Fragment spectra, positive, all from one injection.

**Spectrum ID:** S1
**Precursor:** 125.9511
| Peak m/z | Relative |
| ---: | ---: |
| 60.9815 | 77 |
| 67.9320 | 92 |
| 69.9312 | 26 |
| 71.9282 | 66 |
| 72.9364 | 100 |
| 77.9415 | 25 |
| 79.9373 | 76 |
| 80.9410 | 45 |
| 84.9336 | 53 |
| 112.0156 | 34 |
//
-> Reads as inorganic or metal-containing ion. This scan alone may not settle the call. Confidence 0.78. RT = 13.0 min

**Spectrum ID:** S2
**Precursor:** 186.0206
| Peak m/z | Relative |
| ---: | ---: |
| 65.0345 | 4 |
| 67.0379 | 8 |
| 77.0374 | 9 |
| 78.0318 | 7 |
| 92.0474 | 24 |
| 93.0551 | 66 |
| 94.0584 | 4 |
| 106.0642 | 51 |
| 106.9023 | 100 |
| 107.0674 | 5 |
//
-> Neutral losses: SO3 to 106.0642. No formula scored well. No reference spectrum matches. RT = 11.5 min

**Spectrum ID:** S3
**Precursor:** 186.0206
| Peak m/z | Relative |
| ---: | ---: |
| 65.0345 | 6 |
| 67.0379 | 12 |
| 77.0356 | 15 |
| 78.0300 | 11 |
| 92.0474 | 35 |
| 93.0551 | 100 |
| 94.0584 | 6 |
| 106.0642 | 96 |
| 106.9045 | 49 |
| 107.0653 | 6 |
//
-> Neutral losses: SO3 to 106.0642. No formula scored well. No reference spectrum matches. RT = 12.6 min

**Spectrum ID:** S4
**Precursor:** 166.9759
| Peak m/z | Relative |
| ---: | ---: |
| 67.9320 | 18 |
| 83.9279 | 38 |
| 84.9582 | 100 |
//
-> Reads as inorganic or metal-containing ion. Confidence 0.80. RT = 12.8 min

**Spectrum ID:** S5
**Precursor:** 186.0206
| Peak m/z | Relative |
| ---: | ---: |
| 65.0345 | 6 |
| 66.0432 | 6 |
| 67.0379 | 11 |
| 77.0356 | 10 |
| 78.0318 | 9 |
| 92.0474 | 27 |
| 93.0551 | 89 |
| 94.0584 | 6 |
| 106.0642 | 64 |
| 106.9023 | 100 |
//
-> Neutral losses: SO3 to 106.0642. No formula scored well. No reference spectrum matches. RT = 11.3 min

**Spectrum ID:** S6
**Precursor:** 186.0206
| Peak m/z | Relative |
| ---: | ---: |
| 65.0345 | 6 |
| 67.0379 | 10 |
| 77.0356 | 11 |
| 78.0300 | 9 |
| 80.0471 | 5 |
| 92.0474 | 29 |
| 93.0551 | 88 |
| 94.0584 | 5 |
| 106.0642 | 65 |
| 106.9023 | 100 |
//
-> Neutral losses: SO3 to 106.0642. No formula scored well. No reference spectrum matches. RT = 11.3 min

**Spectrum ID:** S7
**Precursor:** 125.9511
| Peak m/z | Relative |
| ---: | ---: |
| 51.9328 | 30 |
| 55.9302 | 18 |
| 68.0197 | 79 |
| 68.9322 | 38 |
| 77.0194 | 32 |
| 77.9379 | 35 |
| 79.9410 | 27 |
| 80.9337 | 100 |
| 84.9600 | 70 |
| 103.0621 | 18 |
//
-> Reads as inorganic or metal-containing ion. This scan alone may not settle the call. Confidence 0.78. RT = 12.8 min

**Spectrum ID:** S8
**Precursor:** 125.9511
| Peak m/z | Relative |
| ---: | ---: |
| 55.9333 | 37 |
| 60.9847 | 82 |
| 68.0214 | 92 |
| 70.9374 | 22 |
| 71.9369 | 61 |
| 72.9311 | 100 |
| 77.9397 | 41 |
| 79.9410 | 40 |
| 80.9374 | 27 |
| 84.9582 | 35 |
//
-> Reads as inorganic or metal-containing ion. This scan alone may not settle the call. Confidence 0.78. RT = 13.0 min

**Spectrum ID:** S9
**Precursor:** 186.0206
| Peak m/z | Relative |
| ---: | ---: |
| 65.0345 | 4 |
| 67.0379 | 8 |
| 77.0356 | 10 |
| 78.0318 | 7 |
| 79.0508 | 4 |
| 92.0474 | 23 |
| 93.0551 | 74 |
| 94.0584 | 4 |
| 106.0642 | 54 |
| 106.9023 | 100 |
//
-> Neutral losses: SO3 to 106.0642. No formula scored well. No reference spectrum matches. RT = 11.4 min

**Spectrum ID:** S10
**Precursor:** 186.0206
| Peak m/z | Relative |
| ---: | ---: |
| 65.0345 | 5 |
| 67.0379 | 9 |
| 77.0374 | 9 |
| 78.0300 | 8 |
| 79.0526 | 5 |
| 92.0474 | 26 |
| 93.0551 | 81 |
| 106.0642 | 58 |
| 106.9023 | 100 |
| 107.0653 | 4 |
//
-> Neutral losses: SO3 to 106.0642. No formula scored well. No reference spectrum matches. RT = 11.3 min

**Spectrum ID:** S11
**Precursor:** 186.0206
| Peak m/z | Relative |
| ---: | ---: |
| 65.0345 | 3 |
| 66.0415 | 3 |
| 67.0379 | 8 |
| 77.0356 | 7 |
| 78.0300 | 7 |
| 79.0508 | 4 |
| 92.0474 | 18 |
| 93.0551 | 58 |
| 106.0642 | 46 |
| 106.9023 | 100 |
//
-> Neutral losses: SO3 to 106.0642. No formula scored well. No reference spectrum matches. RT = 11.5 min

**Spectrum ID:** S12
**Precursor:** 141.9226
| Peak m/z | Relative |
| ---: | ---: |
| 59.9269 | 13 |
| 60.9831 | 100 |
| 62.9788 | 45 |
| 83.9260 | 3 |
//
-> Reads as inorganic or metal-containing ion. Confidence 0.80. RT = 13.0 min

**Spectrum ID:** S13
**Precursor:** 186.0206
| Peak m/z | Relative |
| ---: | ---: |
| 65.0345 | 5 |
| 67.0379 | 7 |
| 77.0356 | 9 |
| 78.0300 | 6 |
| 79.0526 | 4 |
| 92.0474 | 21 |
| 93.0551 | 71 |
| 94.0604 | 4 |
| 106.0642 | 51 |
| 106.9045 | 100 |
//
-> Neutral losses: SO3 to 106.0642. No formula scored well. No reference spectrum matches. RT = 11.4 min

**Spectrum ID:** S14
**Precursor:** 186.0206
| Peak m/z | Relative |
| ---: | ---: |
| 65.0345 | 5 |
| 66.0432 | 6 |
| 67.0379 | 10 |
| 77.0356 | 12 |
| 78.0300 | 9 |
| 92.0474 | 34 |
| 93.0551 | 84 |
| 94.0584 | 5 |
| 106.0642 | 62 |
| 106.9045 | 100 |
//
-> Neutral losses: SO3 to 106.0642. No formula scored well. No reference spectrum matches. RT = 11.2 min

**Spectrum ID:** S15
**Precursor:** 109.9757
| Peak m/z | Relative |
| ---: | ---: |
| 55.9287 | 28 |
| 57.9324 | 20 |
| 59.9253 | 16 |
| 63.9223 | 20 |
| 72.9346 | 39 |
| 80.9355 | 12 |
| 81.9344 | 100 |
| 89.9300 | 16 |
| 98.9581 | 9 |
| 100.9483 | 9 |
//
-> Reads as inorganic or metal-containing ion. This scan alone may not settle the call. Confidence 0.78. RT = 12.9 min

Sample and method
Species: Tasmannia piperita
Mass spectrometer: Xevo G2 XS Tof
Preparation in this study: Plant extract analysed by UPLC-QTOF (Xevo G2 XS) in data-dependent acquisition mode.
This injection: material: plant extract
Dataset: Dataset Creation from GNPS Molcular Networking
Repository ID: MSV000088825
